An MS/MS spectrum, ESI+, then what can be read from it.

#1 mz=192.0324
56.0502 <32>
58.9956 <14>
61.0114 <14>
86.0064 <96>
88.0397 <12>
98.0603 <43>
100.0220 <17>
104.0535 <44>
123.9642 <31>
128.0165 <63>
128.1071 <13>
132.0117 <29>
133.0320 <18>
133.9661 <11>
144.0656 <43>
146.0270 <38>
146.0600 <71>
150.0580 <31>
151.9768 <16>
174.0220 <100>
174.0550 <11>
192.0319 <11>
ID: Precursor loses H2O to 174.0220, CH2O2 to 146.0270, C2H4O2 to 132.0117, CH2O2 + H2O to 128.0165. Ion C6H10NO4S+, likely [M+H]+ of C6H9NO4S; structure open. Likely class: Carboxylic acids and derivatives. This scan alone may not settle the call. RT 82 s.
Structure candidates for C6H9NO4S [M+H]+, most likely first: 2-(carboxymethyl)-1,3-thiazolidine-4-carboxylic acid, O=C(O)CC1NC(C(=O)O)CS1, p=10%; 2-(2-oxopropanoylamino)-3-sulfanylpropanoic acid, CC(=O)C(=O)NC(CS)C(=O)O (in silico), p=5%; 2-methyl-1,3-thiazolidine-2,4-dicarboxylic acid, CC1(C(=O)O)NC(C(=O)O)CS1, p=3%; not listed, p=82%

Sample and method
Organism or sample type: Golden Syrian hamster
Mass spectrometer: Q Exactive Plus
Treatment: antibiotics
Material: spleen
Health: uninfected
Method: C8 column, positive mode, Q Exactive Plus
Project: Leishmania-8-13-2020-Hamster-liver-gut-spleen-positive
